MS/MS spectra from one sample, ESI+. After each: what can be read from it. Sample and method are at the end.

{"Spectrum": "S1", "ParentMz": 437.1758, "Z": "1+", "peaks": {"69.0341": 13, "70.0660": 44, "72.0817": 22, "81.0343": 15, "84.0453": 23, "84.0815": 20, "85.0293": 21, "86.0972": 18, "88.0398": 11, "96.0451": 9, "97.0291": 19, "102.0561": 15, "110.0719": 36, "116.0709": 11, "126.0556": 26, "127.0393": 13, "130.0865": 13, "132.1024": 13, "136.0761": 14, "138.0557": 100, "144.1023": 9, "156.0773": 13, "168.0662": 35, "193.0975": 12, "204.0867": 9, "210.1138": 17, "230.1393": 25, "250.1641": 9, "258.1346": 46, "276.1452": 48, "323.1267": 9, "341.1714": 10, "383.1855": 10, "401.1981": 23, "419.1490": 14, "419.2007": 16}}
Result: Tentatively (NAG)(anMUR)-None, CC(=O)NC1C(OC2C3COC(O3)C(N)C2OC(C)C(=O)O)OC(CO)C(O)C1O or a related isomer (C17H28N2O11, [M+H]+). This scan alone may not settle the call. RT 311 s.
Candidates for C17H28N2O11 [M+H]+, with the chance of each: 16% (NAG)(anMUR)-None, CC(=O)NC1C(OC2C3COC(O3)C(N)C2OC(C)C(=O)O)OC(CO)C(O)C1O; 84% something else
Assigned peaks: 69.0341 C4H5O+; 70.0660 C4H8N+; 72.0817 C4H10N+; 81.0343 C5H5O+; 84.0453 C4H6NO+; 84.0815 C5H10N+; 85.0293 C4H5O2+; 86.0972 C5H12N+; 88.0398 C3H6NO2+; 96.0451 C5H6NO+; 97.0291 C5H5O2+; 102.0561 C4H8NO2+; 116.0709 C5H10NO2+; 126.0556 C6H8NO2+; 127.0393 C6H7O3+; 130.0865 C6H12NO2+; 132.1024 C6H14NO2+; 136.0761 C8H10NO+; 138.0557 C7H8NO2+; 144.1023 C7H14NO2+; 168.0662 C8H10NO3+; 193.0975 C10H13N2O2+; 204.0867 C8H14NO5+; 210.1138 C11H16NO3+; 230.1393 C11H20NO4+; 258.1346 C12H20NO5+; 276.1452 C12H22NO6+; 341.1714 C16H25N2O6+

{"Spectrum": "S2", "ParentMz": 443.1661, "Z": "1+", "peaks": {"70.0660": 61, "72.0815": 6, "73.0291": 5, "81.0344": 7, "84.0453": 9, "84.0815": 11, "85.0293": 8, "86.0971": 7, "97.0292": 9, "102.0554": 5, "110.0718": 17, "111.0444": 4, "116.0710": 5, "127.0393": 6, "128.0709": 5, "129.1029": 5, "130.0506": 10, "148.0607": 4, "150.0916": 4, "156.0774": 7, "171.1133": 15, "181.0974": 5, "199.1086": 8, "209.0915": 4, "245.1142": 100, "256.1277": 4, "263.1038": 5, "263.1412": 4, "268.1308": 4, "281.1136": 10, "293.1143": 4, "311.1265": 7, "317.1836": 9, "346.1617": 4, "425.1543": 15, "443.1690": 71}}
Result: Neutral losses: C6H10O5 to 281.1136. Fragments with one fitting formula: 156.0774 C6H10N3O2+, 130.0506 C5H8NO3+, 129.1029 C6H13N2O+, 128.0709 C6H10NO2+, 127.0393 C6H7O3+, 110.0718 C5H8N3+, 102.0554 C4H8NO2+, 97.0292 C5H5O2+, 86.0971 C5H12N+, 85.0293 C4H5O2+, 84.0815 C5H10N+, 84.0453 C4H6NO+, 81.0344 C5H5O+, 73.0291 C3H5O2+, 72.0815 C4H10N+, 70.0660 C4H8N+. RT 311 s.

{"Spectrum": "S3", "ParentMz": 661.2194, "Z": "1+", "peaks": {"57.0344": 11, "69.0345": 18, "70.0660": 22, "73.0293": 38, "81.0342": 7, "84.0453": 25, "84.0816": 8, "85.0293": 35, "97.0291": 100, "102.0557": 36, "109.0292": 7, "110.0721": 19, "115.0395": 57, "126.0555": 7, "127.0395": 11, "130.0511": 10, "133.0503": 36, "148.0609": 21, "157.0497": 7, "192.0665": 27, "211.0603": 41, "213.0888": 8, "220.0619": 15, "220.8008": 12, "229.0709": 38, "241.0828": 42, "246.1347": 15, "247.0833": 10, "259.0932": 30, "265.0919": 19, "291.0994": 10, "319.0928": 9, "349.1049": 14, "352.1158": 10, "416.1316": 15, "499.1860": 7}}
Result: Fragments with one fitting formula: 133.0503 C5H9O4+, 130.0511 C5H8NO3+, 127.0395 C6H7O3+, 126.0555 C6H8NO2+, 115.0395 C5H7O3+, 110.0721 C5H8N3+, 109.0292 C6H5O2+, 102.0557 C4H8NO2+, 97.0291 C5H5O2+, 85.0293 C4H5O2+, 84.0816 C5H10N+, 84.0453 C4H6NO+, 81.0342 C5H5O+, 73.0293 C3H5O2+, 70.0660 C4H8N+, 69.0345 C4H5O+. Candidate ion formulas, none certain: C26H37N4O16+, score 0.12. RT 311 s.

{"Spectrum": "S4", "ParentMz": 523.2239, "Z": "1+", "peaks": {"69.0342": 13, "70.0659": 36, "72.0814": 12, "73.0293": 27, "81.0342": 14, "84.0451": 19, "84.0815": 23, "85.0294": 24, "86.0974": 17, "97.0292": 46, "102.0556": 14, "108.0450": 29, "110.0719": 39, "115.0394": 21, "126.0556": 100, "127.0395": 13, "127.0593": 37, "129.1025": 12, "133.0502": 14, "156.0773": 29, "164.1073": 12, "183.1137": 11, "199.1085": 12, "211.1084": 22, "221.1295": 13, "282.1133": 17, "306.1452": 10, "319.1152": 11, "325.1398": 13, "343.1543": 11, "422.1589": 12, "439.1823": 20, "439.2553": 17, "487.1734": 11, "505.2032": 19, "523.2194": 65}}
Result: Fragments with one fitting formula: 156.0773 C6H10N3O2+, 133.0502 C5H9O4+, 129.1025 C6H13N2O+, 127.0395 C6H7O3+, 126.0556 C6H8NO2+, 115.0394 C5H7O3+, 110.0719 C5H8N3+, 108.0450 C6H6NO+, 102.0556 C4H8NO2+, 97.0292 C5H5O2+, 86.0974 C5H12N+, 85.0294 C4H5O2+, 84.0815 C5H10N+, 84.0451 C4H6NO+, 81.0342 C5H5O+, 73.0293 C3H5O2+, 72.0814 C4H10N+, 70.0659 C4H8N+, 69.0342 C4H5O+. Candidate ion formulas, none certain: C20H35N4O12+, score 0.23. RT 312 s.

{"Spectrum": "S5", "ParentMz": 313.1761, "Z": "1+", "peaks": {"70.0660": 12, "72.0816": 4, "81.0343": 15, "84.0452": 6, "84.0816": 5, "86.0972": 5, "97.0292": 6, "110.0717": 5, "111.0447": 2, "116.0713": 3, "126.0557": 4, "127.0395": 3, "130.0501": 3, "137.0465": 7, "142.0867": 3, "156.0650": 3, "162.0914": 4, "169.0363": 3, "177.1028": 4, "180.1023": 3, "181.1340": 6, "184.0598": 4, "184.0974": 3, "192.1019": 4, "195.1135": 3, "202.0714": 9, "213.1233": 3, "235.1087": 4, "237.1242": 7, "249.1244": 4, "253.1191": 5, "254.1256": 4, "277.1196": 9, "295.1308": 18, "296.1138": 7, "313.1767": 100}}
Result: Neutral losses: C5H8O4 to 181.1340. Fragments with one fitting formula: 142.0867 C7H12NO2+, 137.0465 C5H5N4O+, 130.0501 C5H8NO3+, 127.0395 C6H7O3+, 126.0557 C6H8NO2+, 116.0713 C5H10NO2+, 111.0447 C6H7O2+, 110.0717 C5H8N3+, 97.0292 C5H5O2+, 86.0972 C5H12N+, 84.0816 C5H10N+, 84.0452 C4H6NO+, 81.0343 C5H5O+, 72.0816 C4H10N+, 70.0660 C4H8N+. RT 314 s.

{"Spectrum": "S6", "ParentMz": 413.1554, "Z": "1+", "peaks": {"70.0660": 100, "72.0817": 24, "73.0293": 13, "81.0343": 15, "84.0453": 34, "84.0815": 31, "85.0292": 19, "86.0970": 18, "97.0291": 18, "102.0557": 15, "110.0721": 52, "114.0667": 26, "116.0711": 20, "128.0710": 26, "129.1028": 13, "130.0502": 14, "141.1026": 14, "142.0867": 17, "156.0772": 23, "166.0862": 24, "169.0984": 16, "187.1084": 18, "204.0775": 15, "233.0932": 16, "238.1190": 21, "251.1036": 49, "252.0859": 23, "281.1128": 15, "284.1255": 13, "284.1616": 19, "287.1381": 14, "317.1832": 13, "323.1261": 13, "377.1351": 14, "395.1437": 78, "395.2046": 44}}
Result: Neutral losses: 2 H2O to 377.1351, C6H10O5 to 251.1036, C6H12O6 to 233.0932. Fragments with one fitting formula: 169.0984 C8H13N2O2+, 156.0772 C6H10N3O2+, 142.0867 C7H12NO2+, 141.1026 C7H13N2O+, 130.0502 C5H8NO3+, 129.1028 C6H13N2O+, 128.0710 C6H10NO2+, 116.0711 C5H10NO2+, 114.0667 C4H8N3O+, 110.0721 C5H8N3+, 102.0557 C4H8NO2+, 97.0291 C5H5O2+, 86.0970 C5H12N+, 85.0292 C4H5O2+, 84.0815 C5H10N+, 84.0453 C4H6NO+, 81.0343 C5H5O+, 73.0293 C3H5O2+, 72.0817 C4H10N+, 70.0660 C4H8N+. RT 315 s.

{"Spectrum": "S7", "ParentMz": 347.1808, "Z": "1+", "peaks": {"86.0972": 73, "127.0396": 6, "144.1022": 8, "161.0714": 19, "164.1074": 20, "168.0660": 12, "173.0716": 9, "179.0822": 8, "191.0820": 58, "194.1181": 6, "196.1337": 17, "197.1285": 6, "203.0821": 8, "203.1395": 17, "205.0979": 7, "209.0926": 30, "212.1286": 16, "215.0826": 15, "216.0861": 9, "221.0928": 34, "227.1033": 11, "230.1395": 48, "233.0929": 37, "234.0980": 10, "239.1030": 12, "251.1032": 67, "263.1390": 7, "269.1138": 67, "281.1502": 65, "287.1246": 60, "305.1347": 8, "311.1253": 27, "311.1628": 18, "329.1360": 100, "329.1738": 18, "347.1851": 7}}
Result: Fragments with one fitting formula: 144.1022 C7H14NO2+, 127.0396 C6H7O3+, 86.0972 C5H12N+. RT 315 s.

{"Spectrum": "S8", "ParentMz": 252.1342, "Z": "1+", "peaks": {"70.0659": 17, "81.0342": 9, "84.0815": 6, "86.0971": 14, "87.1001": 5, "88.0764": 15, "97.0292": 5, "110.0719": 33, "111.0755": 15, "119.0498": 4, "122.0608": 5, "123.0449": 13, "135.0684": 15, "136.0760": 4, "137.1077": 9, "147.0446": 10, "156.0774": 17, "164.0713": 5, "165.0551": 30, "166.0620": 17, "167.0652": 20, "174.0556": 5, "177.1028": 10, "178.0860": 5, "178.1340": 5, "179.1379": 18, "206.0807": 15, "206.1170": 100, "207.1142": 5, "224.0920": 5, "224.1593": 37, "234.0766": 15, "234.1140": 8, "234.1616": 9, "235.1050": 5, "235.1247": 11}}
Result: Neutral losses: C2H5NO2 to 177.1028. Fragments with one fitting formula: 156.0774 C6H10N3O2+, 137.1077 C8H13N2+, 123.0449 C7H7O2+, 110.0719 C5H8N3+, 88.0764 C4H10NO+, 86.0971 C5H12N+, 84.0815 C5H10N+, 81.0342 C5H5O+, 70.0659 C4H8N+. RT 315 s.

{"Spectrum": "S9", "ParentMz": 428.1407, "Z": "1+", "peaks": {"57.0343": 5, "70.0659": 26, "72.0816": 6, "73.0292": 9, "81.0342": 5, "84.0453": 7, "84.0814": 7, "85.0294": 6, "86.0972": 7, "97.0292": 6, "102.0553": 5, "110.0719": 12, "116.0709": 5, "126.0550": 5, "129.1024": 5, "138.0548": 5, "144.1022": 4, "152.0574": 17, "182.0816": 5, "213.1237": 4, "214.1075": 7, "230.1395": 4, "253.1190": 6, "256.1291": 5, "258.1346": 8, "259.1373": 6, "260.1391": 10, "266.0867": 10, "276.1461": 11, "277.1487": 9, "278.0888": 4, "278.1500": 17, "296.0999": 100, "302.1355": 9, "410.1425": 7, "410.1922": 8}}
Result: Ion C16H22N5O9+, likely [M+H]+ of C16H21N5O9; structure open. RT 316 s.
Assigned peaks: 57.0343 C3H5O+; 70.0659 C4H8N+; 72.0816 C4H10N+; 73.0292 C3H5O2+; 81.0342 C5H5O+; 84.0453 C4H6NO+; 84.0814 C5H10N+; 85.0294 C4H5O2+; 86.0972 C5H12N+; 97.0292 C5H5O2+; 102.0553 C4H8NO2+; 110.0719 C5H8N3+; 116.0709 C5H10NO2+; 126.0550 C6H8NO2+; 129.1024 C6H13N2O+; 138.0548 C7H8NO2+; 144.1022 C7H14NO2+; 152.0574 C5H6N5O+; 182.0816 C9H12NO3+; 213.1237 C10H17N2O3+; 214.1075 C10H16NO4+; 253.1190 C12H17N2O4+; 258.1346 C12H20NO5+; 296.0999 C11H14N5O5+; 302.1355 C12H20N3O6+

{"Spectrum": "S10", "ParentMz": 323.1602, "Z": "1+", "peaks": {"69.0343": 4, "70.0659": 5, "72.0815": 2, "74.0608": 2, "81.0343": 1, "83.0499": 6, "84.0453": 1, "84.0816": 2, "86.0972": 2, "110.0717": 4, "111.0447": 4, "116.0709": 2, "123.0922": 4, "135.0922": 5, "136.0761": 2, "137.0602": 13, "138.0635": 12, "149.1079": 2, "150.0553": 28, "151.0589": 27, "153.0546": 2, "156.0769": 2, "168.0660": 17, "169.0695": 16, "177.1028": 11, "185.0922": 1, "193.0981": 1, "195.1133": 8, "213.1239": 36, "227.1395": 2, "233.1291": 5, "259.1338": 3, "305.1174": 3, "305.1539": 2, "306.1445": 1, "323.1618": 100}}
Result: Tentative composition C16H23N2O5+. RT 317 s.
Assigned peaks: 69.0343 C4H5O+; 70.0659 C4H8N+; 72.0815 C4H10N+; 74.0608 C3H8NO+; 81.0343 C5H5O+; 83.0499 C5H7O+; 84.0453 C4H6NO+; 84.0816 C5H10N+; 86.0972 C5H12N+; 111.0447 C6H7O2+; 116.0709 C5H10NO2+; 123.0922 C7H11N2+; 135.0922 C8H11N2+; 136.0761 C8H10NO+; 137.0602 C8H9O2+; 149.1079 C9H13N2+; 150.0553 C8H8NO2+; 153.0546 C8H9O3+; 168.0660 C8H10NO3+; 177.1028 C10H13N2O+; 195.1133 C10H15N2O2+; 213.1239 C10H17N2O3+; 227.1395 C11H19N2O3+; 233.1291 C13H17N2O2+; 323.1618 C16H23N2O5+ precursor

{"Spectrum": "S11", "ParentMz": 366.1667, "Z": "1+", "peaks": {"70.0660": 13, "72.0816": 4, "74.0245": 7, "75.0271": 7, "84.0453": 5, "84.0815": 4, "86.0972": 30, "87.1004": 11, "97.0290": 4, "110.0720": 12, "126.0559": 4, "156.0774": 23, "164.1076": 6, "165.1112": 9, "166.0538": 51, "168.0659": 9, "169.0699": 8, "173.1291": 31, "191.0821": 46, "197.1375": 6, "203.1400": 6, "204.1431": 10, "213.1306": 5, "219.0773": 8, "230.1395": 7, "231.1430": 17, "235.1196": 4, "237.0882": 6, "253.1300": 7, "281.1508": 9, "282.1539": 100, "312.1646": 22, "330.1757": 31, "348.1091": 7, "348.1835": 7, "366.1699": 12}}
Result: Fragments with one fitting formula: 173.1291 C8H17N2O2+, 164.1076 C10H14NO+, 156.0774 C6H10N3O2+, 110.0720 C5H8N3+, 86.0972 C5H12N+, 84.0453 C4H6NO+, 74.0245 C2H4NO2+, 70.0660 C4H8N+. RT 317 s.

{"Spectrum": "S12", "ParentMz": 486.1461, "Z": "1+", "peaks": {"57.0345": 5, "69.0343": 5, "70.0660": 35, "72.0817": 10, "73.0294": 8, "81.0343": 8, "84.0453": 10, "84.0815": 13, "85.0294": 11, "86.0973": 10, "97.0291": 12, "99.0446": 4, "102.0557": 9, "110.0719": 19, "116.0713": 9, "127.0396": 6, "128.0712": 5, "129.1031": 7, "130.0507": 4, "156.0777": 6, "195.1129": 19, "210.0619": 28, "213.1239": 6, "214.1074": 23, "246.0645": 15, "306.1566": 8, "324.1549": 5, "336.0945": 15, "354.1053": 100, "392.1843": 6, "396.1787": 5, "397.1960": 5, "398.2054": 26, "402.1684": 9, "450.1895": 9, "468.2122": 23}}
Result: Neutral losses: C5H8O4 to 354.1053. Fragments with one fitting formula: 156.0777 C6H10N3O2+, 129.1031 C6H13N2O+, 127.0396 C6H7O3+, 116.0713 C5H10NO2+, 110.0719 C5H8N3+, 102.0557 C4H8NO2+, 97.0291 C5H5O2+, 86.0973 C5H12N+, 85.0294 C4H5O2+, 84.0815 C5H10N+, 84.0453 C4H6NO+, 81.0343 C5H5O+, 73.0294 C3H5O2+, 72.0817 C4H10N+, 70.0660 C4H8N+. RT 318 s.

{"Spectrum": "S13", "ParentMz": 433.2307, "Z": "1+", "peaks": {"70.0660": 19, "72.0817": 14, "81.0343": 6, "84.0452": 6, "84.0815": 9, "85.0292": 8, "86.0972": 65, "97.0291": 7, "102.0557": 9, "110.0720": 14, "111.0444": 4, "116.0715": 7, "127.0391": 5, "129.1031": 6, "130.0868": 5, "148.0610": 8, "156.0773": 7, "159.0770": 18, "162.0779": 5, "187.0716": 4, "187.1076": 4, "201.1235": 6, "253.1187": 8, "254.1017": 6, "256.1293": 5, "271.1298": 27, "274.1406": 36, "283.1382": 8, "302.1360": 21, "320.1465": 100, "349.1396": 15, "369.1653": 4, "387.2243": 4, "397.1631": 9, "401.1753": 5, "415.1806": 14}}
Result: Tentative composition C18H33N4O8+. RT 319 s.
Assigned peaks: 70.0660 C4H8N+; 72.0817 C4H10N+; 81.0343 C5H5O+; 84.0452 C4H6NO+; 84.0815 C5H10N+; 85.0292 C4H5O2+; 86.0972 C5H12N+; 97.0291 C5H5O2+; 102.0557 C4H8NO2+; 110.0720 C5H8N3+; 111.0444 C6H7O2+; 116.0715 C5H10NO2+; 127.0391 C6H7O3+; 129.1031 C6H13N2O+; 130.0868 C6H12NO2+; 148.0610 C5H10NO4+; 156.0773 C6H10N3O2+; 159.0770 C6H11N2O3+; 187.0716 C7H11N2O4+; 187.1076 C8H15N2O3+; 201.1235 C9H17N2O3+; 253.1187 C12H17N2O4+; 271.1298 C12H19N2O5+; 274.1406 C11H20N3O5+; 302.1360 C12H20N3O6+; 320.1465 C12H22N3O7+; 387.2243 C17H31N4O6+

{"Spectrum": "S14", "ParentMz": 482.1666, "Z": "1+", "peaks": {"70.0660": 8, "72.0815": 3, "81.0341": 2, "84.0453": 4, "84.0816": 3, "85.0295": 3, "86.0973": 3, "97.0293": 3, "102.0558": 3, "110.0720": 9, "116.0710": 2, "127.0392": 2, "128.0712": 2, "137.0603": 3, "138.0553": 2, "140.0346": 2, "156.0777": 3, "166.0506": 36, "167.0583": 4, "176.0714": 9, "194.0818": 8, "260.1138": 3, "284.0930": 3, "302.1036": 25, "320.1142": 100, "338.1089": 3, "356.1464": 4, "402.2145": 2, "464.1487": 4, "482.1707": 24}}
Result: Tentative composition C22H28NO11+. RT 321 s.
Assigned peaks: 70.0660 C4H8N+; 166.0506 C8H8NO3+; 176.0714 C10H10NO2+; 194.0818 C10H12NO3+; 302.1036 C16H16NO5+; 320.1142 C16H18NO6+; 482.1707 C22H28NO11+ precursor

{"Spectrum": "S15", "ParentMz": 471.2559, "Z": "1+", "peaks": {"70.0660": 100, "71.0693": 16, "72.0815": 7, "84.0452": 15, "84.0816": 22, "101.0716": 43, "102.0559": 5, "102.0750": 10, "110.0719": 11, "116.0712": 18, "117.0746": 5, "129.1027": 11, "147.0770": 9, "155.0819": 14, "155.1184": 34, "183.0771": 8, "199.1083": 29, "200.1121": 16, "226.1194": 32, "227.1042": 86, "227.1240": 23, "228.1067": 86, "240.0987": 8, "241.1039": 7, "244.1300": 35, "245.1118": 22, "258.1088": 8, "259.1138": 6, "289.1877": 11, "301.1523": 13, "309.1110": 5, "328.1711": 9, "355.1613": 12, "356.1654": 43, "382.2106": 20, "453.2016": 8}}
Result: Tentative composition C20H35N6O7+. RT 321 s.
Assigned peaks: 70.0660 C4H8N+; 72.0815 C4H10N+; 84.0452 C4H6NO+; 84.0816 C5H10N+; 101.0716 C4H9N2O+; 102.0559 C4H8NO2+; 110.0719 C5H8N3+; 116.0712 C5H10NO2+; 129.1027 C6H13N2O+; 147.0770 C5H11N2O3+; 155.0819 C7H11N2O2+; 155.1184 C8H15N2O+; 183.0771 C8H11N2O3+; 199.1083 C9H15N2O3+; 226.1194 C10H16N3O3+; 227.1240 C7H19N2O6+; 240.0987 C10H14N3O4+; 241.1039 C7H17N2O7+; 244.1300 C10H18N3O4+; 258.1088 C10H16N3O5+; 289.1877 C12H25N4O4+; 301.1523 C12H21N4O5+; 382.2106 C17H28N5O5+

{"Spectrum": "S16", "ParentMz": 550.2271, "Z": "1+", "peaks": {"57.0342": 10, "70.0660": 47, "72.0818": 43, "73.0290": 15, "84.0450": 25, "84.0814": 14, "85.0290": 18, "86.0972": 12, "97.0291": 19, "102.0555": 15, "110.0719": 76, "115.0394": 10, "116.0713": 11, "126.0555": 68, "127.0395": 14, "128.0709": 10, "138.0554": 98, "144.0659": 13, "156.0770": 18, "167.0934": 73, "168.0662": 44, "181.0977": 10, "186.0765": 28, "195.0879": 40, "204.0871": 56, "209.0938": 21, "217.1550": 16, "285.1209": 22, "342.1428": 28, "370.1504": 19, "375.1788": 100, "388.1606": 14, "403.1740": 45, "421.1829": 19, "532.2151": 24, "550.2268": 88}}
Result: Fragments with one fitting formula: 168.0662 C8H10NO3+, 167.0934 C7H11N4O+, 156.0770 C6H10N3O2+, 144.0659 C6H10NO3+, 138.0554 C7H8NO2+, 128.0709 C6H10NO2+, 127.0395 C6H7O3+, 126.0555 C6H8NO2+, 116.0713 C5H10NO2+, 115.0394 C5H7O3+, 110.0719 C5H8N3+, 102.0555 C4H8NO2+, 97.0291 C5H5O2+, 86.0972 C5H12N+, 85.0290 C4H5O2+, 84.0814 C5H10N+, 84.0450 C4H6NO+, 73.0290 C3H5O2+, 72.0818 C4H10N+, 70.0660 C4H8N+, 57.0342 C3H5O+. RT 322 s.

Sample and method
Source given for the study: cereal vinegar sediment (food)
MS platform: Q Exactive HF-X
Sample metadata: extract: 80% methanol; method: positive mode, HSS T3, Q Exactive HF-X; material: cereal vinegar sediment
Dataset: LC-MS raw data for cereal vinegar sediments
Keywords: cereal vinegar sediment, LC-MS
